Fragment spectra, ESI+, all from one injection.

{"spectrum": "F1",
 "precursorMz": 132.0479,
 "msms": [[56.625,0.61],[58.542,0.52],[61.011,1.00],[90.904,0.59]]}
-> The ion is C5H10NOS+. Much of the strong signal is not assigned to this ion. Retention 11.2 min. Collision energy 30.

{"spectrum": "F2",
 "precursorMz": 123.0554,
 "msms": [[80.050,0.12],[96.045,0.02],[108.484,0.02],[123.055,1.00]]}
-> Nicotinamide, NC(=O)c1cccnc1; C6H6N2O, [M+H]+. No standard was run. Class: Pyridines and derivatives. Estimated probability 0.91. Retention 11.2 min. Collision energy 30.
Fragment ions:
  80.050 C5H6N+
  96.045 C5H6NO+
  123.055 C6H7N2O+ precursor
Chance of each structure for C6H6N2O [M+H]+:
  Nicotinamide, NC(=O)c1cccnc1 91%
  something else 9%

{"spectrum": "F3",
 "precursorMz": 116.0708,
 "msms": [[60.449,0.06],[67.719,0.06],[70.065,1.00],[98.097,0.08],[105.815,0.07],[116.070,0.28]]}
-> Likely Proline, O=C(O)C1CCCN1 (C5H9NO2, [M+H]+). Class: Carboxylic acids and derivatives. Estimated probability 0.80. Retention 11.2 min. Collision energy 30.
Fragment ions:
  70.065 C4H8N+ pyrrolinium (proline/pyrrolidine immonium)
  116.070 C5H10NO2+ precursor
Chance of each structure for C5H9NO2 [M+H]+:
  Proline, O=C(O)C1CCCN1 80%
  something else 20%

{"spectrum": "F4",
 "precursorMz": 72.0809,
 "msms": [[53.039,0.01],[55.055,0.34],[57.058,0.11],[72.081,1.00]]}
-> The ion is C4H10N+. May be an in-source fragment. Estimated probability 1.00. Retention 11.2 min. Collision energy 30.
Fragment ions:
  55.055 C4H7+
  72.081 C4H10N+ precursor

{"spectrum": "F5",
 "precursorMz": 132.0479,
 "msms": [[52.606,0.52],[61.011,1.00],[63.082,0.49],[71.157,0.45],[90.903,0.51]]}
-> The ion is C5H10NOS+. Much of the strong signal is not assigned to this ion. Retention 11.3 min. Collision energy 30.

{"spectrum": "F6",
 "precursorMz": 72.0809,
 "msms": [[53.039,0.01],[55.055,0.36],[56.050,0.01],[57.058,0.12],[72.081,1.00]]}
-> The ion is C4H10N+. May be an in-source fragment. Estimated probability 1.00. Retention 11.3 min. Collision energy 30.
Fragment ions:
  55.055 C4H7+
  72.081 C4H10N+ precursor

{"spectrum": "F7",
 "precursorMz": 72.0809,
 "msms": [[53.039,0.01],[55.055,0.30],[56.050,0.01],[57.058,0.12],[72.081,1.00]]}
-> The ion is C4H10N+. May be an in-source fragment. Estimated probability 1.00. Retention 11.3 min. Collision energy 30.
Fragment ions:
  55.055 C4H7+
  72.081 C4H10N+ precursor

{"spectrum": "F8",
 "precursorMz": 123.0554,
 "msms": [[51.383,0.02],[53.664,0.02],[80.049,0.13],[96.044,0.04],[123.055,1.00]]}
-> Nicotinamide, NC(=O)c1cccnc1; C6H6N2O, [M+H]+. No standard was run. Class: Pyridines and derivatives. Estimated probability 0.93. Retention 11.3 min. Collision energy 30.
Fragment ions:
  80.049 C5H6N+
  96.044 C5H6NO+
  123.055 C6H7N2O+ precursor
Chance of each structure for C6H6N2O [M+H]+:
  Nicotinamide, NC(=O)c1cccnc1 93%
  Isonicotinamide, NC(=O)c1ccncc1 4%
  something else 3%

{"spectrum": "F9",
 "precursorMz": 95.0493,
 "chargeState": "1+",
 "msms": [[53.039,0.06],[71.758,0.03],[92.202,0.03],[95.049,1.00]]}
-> The ion is C6H7O+. A better scan would help confirm this. Retention 11.3 min. Collision energy 30.

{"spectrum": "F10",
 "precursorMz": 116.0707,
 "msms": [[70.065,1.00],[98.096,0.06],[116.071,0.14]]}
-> Likely Proline, O=C(O)C1CCCN1 (C5H9NO2, [M+H]+). Class: Carboxylic acids and derivatives. Estimated probability 0.80. Retention 11.4 min. Collision energy 30.
Fragment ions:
  70.065 C4H8N+ pyrrolinium (proline/pyrrolidine immonium)
  116.071 C5H10NO2+ precursor
Chance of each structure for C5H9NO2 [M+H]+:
  Proline, O=C(O)C1CCCN1 80%
  something else 20%

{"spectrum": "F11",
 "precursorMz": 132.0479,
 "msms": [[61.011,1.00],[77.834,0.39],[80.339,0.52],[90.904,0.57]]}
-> The ion is C5H10NOS+. Much of the strong signal is not assigned to this ion. Retention 11.4 min. Collision energy 30.

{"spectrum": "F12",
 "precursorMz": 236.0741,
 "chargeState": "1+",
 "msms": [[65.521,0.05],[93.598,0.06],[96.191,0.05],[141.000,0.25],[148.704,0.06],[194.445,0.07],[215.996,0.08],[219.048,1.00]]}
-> The ion is C12H14NO2S+. Estimated probability 1.00. Retention 11.4 min. Collision energy 30.
Fragment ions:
  141.000 C6H5O2S+
  219.048 C12H11O2S+

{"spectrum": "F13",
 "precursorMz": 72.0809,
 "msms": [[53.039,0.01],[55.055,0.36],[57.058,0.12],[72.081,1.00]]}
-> The ion is C4H10N+. May be an in-source fragment. Estimated probability 1.00. Retention 11.4 min. Collision energy 30.
Fragment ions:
  55.055 C4H7+
  72.081 C4H10N+ precursor

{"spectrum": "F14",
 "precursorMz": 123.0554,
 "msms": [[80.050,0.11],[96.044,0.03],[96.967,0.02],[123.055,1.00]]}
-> [M+H]+ of C6H6N2O; best candidate, uncertain: Nicotinamide, NC(=O)c1cccnc1. Estimated probability 0.60. Retention 11.4 min. Collision energy 30.
Fragment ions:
  80.050 C5H6N+
  96.044 C5H6NO+
  123.055 C6H7N2O+ precursor
Chance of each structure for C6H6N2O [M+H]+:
  Nicotinamide, NC(=O)c1cccnc1 60%
  Isonicotinamide, NC(=O)c1ccncc1 17%
  something else 23%

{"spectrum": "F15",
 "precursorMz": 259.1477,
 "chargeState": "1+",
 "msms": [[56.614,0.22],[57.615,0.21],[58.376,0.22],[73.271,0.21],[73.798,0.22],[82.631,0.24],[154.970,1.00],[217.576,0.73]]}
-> Reads as inorganic or metal-containing ion. A better scan would help confirm this. Estimated probability 0.78. Retention 11.4 min. Collision energy 30.

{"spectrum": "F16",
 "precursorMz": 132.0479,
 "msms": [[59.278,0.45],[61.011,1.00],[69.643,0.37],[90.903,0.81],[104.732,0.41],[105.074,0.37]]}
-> The ion is C5H10NOS+. Much of the strong signal is not assigned to this ion. Retention 11.4 min. Collision energy 30.

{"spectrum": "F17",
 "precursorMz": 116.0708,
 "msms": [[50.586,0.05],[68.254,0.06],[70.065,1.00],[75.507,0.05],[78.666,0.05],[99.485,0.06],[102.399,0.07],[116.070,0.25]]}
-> Likely formula C5H9NO2 ([M+H]+, ion C5H10NO2+). Class: Carboxylic acids and derivatives. A better scan would help confirm this. Estimated probability 0.73. Retention 11.4 min. Collision energy 30.
Fragment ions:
  70.065 C4H8N+
  116.070 C5H10NO2+ precursor
Chance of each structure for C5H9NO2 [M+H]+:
  Proline, O=C(O)C1CCCN1 32%
  something else 68%

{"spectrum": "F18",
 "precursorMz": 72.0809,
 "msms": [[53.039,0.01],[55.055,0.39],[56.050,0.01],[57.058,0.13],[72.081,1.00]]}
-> The ion is C4H10N+. May be an in-source fragment. Estimated probability 1.00. Retention 11.4 min. Collision energy 30.
Fragment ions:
  55.055 C4H7+
  72.081 C4H10N+ precursor

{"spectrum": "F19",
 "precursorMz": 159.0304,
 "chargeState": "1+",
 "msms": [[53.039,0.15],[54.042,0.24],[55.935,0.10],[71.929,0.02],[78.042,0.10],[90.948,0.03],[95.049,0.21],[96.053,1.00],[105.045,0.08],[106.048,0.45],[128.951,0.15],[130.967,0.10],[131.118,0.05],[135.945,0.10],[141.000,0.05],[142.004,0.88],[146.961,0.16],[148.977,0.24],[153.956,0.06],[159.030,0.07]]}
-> Neutral losses: NH3 to 142.004. Low-mass fragments fit 95.049 C6H7O+, 53.039 C4H5+. Retention 11.5 min. Collision energy 30.

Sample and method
Source: Arabidopsis thaliana
Instrument: Thermo Q Exactive HF hybrid Orbitrap
Sample: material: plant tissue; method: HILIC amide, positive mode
Title: Arabidopsis Nit1 knockout metabolomics
Repository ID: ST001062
